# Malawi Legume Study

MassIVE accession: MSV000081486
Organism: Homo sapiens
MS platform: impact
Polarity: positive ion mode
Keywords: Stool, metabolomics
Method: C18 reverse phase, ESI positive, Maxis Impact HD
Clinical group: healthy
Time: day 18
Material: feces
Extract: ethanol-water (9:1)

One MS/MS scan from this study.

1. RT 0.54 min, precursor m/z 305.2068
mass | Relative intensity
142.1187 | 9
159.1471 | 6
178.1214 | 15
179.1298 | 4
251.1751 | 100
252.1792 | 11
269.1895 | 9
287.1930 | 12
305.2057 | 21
Neutral losses: 3 H2O to 251.1751. Formula candidates: C14H29N2O5+ (score 0.56, explains 40%). The first would be C14H28N2O5 as [M+H]+. Under C14H29N2O5+: assigned ions: 251.1751 C14H23N2O2+, 178.1214 C11H16NO+. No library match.
